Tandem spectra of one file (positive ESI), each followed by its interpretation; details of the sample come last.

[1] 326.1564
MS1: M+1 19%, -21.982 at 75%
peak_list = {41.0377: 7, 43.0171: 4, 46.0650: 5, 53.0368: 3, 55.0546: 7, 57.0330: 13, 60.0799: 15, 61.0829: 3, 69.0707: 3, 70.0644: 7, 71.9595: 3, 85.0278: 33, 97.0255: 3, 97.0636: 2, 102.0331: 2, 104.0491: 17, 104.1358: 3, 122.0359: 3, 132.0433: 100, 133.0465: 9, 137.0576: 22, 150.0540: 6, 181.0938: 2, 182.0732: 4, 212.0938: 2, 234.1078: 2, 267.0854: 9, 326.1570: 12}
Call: Fragments with one fitting formula: 104.0491 C7H6N+, 85.0278 C4H5O2+, 70.0644 C4H8N+, 60.0799 C3H10N+, 57.0330 C3H5O+, 46.0650 C2H8N+. Possible markers: 85.0278 (the acylcarnitine marker). tR 356 s. Collision energy 20.

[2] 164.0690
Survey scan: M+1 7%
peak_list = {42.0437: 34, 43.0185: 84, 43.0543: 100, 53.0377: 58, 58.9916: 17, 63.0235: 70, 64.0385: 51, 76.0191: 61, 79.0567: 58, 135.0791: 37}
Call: Best ion formula, uncertain: C9H10NO2+. This scan alone may not settle the call. tR 367 s. Collision energy 20.
Annotated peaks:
- 64.0385: CH6NO2+
- 53.0377: C4H5+
- 43.0543: C3H7+
- 43.0185: C2H3O+

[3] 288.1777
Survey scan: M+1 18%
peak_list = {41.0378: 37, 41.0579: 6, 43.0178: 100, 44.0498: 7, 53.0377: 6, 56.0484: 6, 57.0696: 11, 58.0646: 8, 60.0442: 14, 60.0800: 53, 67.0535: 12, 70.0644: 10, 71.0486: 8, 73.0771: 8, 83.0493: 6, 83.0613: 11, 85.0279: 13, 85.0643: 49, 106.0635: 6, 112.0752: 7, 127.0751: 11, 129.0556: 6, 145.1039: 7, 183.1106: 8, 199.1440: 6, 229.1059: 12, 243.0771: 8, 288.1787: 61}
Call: Best ion formula, uncertain: C14H26NO5+. tR 357 s. Collision energy 20.
Annotated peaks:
- 288.1787: C14H26NO5+ (precursor)
- 229.1059: C11H17O5+
- 127.0751: C7H11O2+
- 112.0752: C6H10NO+
- 106.0635: C7H8N+
- 85.0643: C5H9O+
- 85.0279: C4H5O2+
- 83.0493: C5H7O+
- 71.0486: C4H7O+
- 70.0644: C4H8N+
- 67.0535: C5H7+
- 60.0800: C3H10N+
- 60.0442: C2H6NO+
- 58.0646: C3H8N+
- 57.0696: C4H9+
- 56.0484: C3H6N+
- 53.0377: C4H5+
- 44.0498: C2H6N+
- 43.0178: C2H3O+
- 41.0378: C3H5+

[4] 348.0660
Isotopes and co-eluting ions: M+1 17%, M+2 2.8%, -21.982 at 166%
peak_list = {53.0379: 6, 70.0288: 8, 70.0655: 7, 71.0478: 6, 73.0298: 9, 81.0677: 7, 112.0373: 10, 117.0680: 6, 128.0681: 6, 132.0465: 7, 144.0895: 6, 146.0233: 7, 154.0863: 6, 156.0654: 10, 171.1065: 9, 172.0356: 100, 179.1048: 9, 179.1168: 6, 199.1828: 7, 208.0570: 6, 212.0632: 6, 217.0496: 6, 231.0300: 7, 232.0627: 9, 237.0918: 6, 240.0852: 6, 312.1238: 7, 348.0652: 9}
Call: Precursor loses C6H8O6 to 172.0356. Fragments with one fitting formula: 53.0379 C4H5+. tR 359 s. Collision energy 20.

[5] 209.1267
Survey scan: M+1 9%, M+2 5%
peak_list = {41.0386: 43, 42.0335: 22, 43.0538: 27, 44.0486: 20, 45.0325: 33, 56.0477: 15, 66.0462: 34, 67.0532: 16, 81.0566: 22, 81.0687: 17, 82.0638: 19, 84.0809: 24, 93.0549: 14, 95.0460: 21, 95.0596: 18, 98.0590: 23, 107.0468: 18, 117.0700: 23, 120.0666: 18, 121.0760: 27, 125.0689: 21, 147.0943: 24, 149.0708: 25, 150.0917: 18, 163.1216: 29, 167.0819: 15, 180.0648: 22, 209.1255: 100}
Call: Best ion formula, uncertain: C11H17N2O2+. tR 364 s. Collision energy 20.
Annotated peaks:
- 209.1255: C11H17N2O2+ (precursor)
- 163.1216: C10H15N2+
- 149.0708: C8H9N2O+
- 121.0760: C7H9N2+
- 120.0666: C7H8N2+•
- 117.0700: C9H9+
- 98.0590: C5H8NO+
- 95.0596: C5H7N2+
- 84.0809: C5H10N+
- 82.0638: C5H8N+
- 81.0687: C6H9+
- 67.0532: C5H7+
- 45.0325: C2H5O+
- 44.0486: C2H6N+
- 43.0538: C3H7+
- 42.0335: C2H4N+
- 41.0386: C3H5+
Ranked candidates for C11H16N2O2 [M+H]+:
- Pilocarpine, CCC1C(=O)OCC1Cc1cncn1C, p=0.24
- other, p=0.76

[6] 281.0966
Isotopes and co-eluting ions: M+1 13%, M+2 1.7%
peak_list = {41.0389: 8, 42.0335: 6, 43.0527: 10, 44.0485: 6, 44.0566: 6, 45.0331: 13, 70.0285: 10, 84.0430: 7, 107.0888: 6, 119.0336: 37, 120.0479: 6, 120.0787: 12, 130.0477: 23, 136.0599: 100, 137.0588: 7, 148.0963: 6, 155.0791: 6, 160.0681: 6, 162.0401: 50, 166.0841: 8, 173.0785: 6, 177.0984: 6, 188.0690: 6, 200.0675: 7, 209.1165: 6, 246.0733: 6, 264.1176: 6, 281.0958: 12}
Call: C10H13N6O4+; most likely C10H12N6O4 as [M+H]+. No structure assigned. This scan alone may not settle the call. tR 362 s. Collision energy 20.
Annotated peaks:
- 281.0958: C10H13N6O4+ (precursor)
- 162.0401: C6H4N5O+
- 84.0430: C4H6NO+
- 70.0285: C3H4NO+
- 45.0331: C2H5O+
- 44.0485: C2H6N+
- 42.0335: C2H4N+
- 41.0389: C3H5+
Ranked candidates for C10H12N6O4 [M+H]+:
- 3-hydroxy-2-(7H-purin-6-ylcarbamoylamino)butanoic acid, CC(O)C(NC(=O)Nc1ncnc2nc[nH]c12)C(=O)O, p=0.15
- 5-(6-aminopurin-9-yl)-3,4-dihydroxyoxolane-2-carboxamide, NC(=O)C1OC(n2cnc3c(N)ncnc32)C(O)C1O, p=0.04
- other, p=0.81

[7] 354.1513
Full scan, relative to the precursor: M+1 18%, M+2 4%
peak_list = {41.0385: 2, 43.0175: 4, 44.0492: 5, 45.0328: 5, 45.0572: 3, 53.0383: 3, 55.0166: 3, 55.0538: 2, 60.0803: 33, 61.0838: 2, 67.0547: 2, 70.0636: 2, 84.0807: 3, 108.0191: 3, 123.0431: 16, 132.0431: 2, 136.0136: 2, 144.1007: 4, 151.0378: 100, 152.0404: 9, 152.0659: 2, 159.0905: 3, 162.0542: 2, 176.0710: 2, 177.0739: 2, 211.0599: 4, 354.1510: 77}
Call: C17H24NO7+; most likely C17H23NO7 as [M+H]+. No structure assigned. tR 364 s. Collision energy 20.
Annotated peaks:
- 354.1510: C17H24NO7+ (precursor)
- 151.0378: C8H7O3+
- 123.0431: C7H7O2+
- 60.0803: C3H10N+
- 45.0328: C2H5O+
- 44.0492: C2H6N+
- 43.0175: C2H3O+

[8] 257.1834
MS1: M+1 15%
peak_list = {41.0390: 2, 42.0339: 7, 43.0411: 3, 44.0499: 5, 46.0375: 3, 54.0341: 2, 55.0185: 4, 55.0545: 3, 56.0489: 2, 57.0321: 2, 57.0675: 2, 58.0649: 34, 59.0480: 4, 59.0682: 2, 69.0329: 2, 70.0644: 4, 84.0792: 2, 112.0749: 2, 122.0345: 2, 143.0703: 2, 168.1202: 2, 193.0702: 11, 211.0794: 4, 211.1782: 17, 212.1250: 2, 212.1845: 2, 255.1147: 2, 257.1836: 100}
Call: Best ion formula, uncertain: C13H25N2O3+. tR 360 s. Collision energy 20.
Annotated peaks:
- 257.1836: C13H25N2O3+ (precursor)
- 211.1782: C12H23N2O+
- 112.0749: C6H10NO+
- 84.0792: C5H10N+
- 70.0644: C4H8N+
- 69.0329: C4H5O+
- 59.0480: C3H7O+
- 58.0649: C3H8N+
- 57.0321: C3H5O+
- 56.0489: C3H6N+
- 55.0545: C4H7+
- 54.0341: C3H4N+
- 44.0499: C2H6N+
- 42.0339: C2H4N+
- 41.0390: C3H5+

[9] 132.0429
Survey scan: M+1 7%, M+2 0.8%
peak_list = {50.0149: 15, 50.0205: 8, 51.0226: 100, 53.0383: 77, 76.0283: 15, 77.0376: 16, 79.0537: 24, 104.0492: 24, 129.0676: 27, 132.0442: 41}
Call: Best ion formula, uncertain: C8H6NO+. tR 363 s. Collision energy 20.
Annotated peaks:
- 132.0442: C8H6NO+ (precursor)
- 104.0492: C7H6N+
- 77.0376: C6H5+
- 51.0226: C4H3+
- 50.0149: C4H2+•

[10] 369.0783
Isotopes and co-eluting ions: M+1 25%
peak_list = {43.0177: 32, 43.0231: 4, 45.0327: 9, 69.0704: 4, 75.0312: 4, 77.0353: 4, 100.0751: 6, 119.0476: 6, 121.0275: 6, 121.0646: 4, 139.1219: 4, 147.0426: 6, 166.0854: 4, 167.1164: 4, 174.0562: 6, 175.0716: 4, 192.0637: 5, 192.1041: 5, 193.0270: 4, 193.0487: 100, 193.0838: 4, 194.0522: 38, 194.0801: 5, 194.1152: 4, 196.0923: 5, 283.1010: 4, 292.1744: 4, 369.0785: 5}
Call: Best ion formula, uncertain: C16H17O10+. tR 364 s. Collision energy 20.
Annotated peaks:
- 369.0785: C16H17O10+ (precursor)
- 193.0838: C11H13O3+
- 193.0487: C10H9O4+
- 147.0426: C9H7O2+
- 121.0275: C7H5O2+
- 119.0476: C8H7O+
- 45.0327: C2H5O+
- 43.0177: C2H3O+
Ranked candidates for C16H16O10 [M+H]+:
- Cc1cc(=O)oc2c(OC3OC(C(=O)O)C(O)C(O)C3O)c(O)ccc12, p=0.29
- O=C(O)C1OC(Oc2ccc3cc(CO)oc(=O)c3c2)C(O)C(O)C1O, p=0.04
- other, p=0.67

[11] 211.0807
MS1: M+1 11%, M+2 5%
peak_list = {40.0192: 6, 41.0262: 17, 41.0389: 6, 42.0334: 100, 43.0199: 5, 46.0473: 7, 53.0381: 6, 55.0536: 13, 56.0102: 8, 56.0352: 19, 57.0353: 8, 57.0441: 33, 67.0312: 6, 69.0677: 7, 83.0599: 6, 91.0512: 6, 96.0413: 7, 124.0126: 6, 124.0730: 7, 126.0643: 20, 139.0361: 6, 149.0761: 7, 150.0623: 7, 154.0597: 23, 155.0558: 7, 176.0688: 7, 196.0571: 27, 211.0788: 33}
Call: [M+H]+ of C8H10N4O3; best candidate, uncertain: 1,3,7-trimethyluric acid, Cn1c(=O)c2c(nc(O)n2C)n(C)c1=O. tR 368 s. Collision energy 20.
Annotated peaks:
- 211.0788: C8H11N4O3+ (precursor)
- 196.0571: C7H8N4O3+•
- 155.0558: C5H7N4O2+
- 154.0597: C6H8N3O2+
- 126.0643: C5H8N3O+
- 124.0126: C4H2N3O2+
- 83.0599: C4H7N2+
- 57.0441: C2H5N2+
- 55.0536: C4H7+
- 53.0381: C4H5+
- 42.0334: C2H4N+
- 41.0389: C3H5+
Ranked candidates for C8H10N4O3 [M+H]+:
- 1,3,7-trimethyluric acid, Cn1c(=O)c2c(nc(O)n2C)n(C)c1=O, p=0.56
- 1,3,9-trimethyluric acid, Cn1c(=O)c2[nH]c(=O)n(C)c2n(C)c1=O, p=0.27
- 1,7,9-trimethyl-3H-purine-2,6,8-trione, Cn1c(=O)[nH]c2c(c1=O)n(C)c(=O)n2C, p=0.05
- other, p=0.12

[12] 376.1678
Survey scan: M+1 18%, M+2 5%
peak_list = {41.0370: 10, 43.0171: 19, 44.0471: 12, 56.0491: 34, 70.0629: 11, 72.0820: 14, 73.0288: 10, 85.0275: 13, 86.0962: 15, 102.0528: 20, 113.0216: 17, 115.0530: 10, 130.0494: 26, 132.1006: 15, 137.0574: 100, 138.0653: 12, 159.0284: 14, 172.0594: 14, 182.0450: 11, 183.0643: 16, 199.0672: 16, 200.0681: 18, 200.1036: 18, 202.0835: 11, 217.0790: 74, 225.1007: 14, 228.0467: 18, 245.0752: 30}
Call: Fragments with one fitting formula: 172.0594 C7H10NO4+, 138.0653 C6H8N3O+, 132.1006 C6H14NO2+, 130.0494 C5H8NO3+, 115.0530 C9H7+, 86.0962 C5H12N+, 85.0275 C4H5O2+, 56.0491 C3H6N+, 43.0171 C2H3O+. tR 362 s. Collision energy 20.

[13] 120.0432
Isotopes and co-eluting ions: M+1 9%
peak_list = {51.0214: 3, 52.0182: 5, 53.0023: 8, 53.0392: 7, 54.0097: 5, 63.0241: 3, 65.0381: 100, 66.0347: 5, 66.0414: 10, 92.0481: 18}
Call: Likely 2-Aminobenzoic acid, Nc1ccccc1C(=O)O or a close isomer (C7H7NO2, [M+H-H2O]+). tR 360 s. Collision energy 20.
Annotated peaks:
- 92.0481: C6H6N+
- 65.0381: C5H5+
- 53.0023: C3HO+
- 52.0182: C3H2N+
Ranked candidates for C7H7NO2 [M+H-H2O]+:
- 2-Aminobenzoic acid, Nc1ccccc1C(=O)O, p=0.45
- other, p=0.55

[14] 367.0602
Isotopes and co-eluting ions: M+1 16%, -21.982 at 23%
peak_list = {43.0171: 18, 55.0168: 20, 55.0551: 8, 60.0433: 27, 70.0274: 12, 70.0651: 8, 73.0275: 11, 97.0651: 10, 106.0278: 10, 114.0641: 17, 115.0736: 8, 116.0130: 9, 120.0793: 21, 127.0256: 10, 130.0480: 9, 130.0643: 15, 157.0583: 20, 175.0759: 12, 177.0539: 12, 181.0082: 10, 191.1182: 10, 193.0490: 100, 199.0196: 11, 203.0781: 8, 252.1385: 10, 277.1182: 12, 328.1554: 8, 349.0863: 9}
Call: Fragments with one fitting formula: 130.0643 C9H8N+, 73.0275 C3H5O2+, 70.0651 C4H8N+, 43.0171 C2H3O+. Possible markers: 130.0643 (indole methylene). tR 366 s. Collision energy 20.

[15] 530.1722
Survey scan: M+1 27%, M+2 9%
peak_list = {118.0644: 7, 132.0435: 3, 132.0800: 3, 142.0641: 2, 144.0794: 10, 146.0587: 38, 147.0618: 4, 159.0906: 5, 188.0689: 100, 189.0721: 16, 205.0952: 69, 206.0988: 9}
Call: Fragments with one fitting formula: 144.0794 C10H10N+, 118.0644 C8H8N+. tR 356 s. Collision energy 20.

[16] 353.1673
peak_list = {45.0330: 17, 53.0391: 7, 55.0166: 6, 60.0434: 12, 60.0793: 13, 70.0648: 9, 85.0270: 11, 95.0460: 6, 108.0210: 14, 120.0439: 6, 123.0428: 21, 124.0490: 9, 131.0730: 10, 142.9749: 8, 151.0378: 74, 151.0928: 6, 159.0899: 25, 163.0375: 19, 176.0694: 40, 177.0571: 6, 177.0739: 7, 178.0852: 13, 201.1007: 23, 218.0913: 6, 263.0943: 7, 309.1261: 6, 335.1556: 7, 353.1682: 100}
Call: Best ion formula, uncertain: C17H25N2O6+. tR 362 s. Collision energy 20.
Annotated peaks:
- 353.1682: C17H25N2O6+ (precursor)
- 201.1007: C12H13N2O+
- 178.0852: C10H12NO2+
- 176.0694: C10H10NO2+
- 163.0375: C9H7O3+
- 159.0899: C10H11N2+
- 151.0378: C8H7O3+
- 123.0428: C7H7O2+
- 120.0439: C7H6NO+
- 85.0270: C4H5O2+
- 70.0648: C4H8N+
- 60.0434: C2H6NO+
- 55.0166: C3H3O+
- 53.0391: C4H5+
- 45.0330: C2H5O+
Ranked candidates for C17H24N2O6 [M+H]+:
- COc1cc(C(=O)NC2COCCC2OCC(=O)N(C)C)ccc1O, p=0.18
- other, p=0.82

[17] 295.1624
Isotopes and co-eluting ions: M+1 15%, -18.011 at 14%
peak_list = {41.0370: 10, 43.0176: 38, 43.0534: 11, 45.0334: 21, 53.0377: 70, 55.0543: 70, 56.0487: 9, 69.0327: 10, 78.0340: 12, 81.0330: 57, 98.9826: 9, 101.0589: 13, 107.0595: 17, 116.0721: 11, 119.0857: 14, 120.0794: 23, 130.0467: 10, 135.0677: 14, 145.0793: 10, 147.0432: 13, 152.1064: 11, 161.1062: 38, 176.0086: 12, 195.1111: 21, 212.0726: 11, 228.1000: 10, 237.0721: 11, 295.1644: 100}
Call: Best ion formula, uncertain: C15H23N2O4+. The call may need more than this one scan. tR 359 s. Collision energy 20.
Annotated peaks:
- 295.1644: C15H23N2O4+ (precursor)
- 228.1000: C14H14NO2+
- 195.1111: C10H15N2O2+
- 161.1062: C10H13N2+
- 152.1064: C9H14NO+
- 147.0432: C9H7O2+
- 135.0677: C8H9NO+•
- 120.0794: C8H10N+
- 107.0595: C6H7N2+
- 101.0589: C5H9O2+
- 81.0330: C5H5O+
- 78.0340: C5H4N+
- 69.0327: C4H5O+
- 56.0487: C3H6N+
- 55.0543: C4H7+
- 53.0377: C4H5+
- 45.0334: C2H5O+
- 43.0534: C3H7+
- 43.0176: C2H3O+

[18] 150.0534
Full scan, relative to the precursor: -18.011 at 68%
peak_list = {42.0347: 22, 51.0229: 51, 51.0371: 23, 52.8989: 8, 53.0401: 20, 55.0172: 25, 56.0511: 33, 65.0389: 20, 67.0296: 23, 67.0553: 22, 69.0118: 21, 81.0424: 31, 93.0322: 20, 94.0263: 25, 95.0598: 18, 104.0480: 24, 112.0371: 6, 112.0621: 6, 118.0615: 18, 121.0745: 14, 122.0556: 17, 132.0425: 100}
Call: Best ion formula, uncertain: C8H8NO2+. tR 359 s. Collision energy 20.

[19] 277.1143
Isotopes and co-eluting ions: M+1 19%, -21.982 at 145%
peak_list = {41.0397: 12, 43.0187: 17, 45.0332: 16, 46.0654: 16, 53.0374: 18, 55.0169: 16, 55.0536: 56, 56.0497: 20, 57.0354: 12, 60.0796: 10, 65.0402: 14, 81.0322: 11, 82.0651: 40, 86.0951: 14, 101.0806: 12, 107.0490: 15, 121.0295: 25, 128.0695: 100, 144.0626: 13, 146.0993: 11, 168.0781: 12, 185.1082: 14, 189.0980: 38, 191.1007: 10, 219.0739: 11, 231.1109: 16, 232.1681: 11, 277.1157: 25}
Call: Precursor loses CH2O2 to 231.1109. Fragments with one fitting formula: 128.0695 C6H10NO2+, 55.0536 C4H7+, 45.0332 C2H5O+. tR 361 s. Collision energy 20.

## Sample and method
Source: Homo sapiens
MS platform: Bruker TIMS tof MS
Sample metadata: extract: FASP residue (concentrate); material: urine; chromatography: Reversed phase; Bruker Intensity Solo 1.8 C18-2 (2.1 × 100 mm 1.8 μm 90 Å)
Study: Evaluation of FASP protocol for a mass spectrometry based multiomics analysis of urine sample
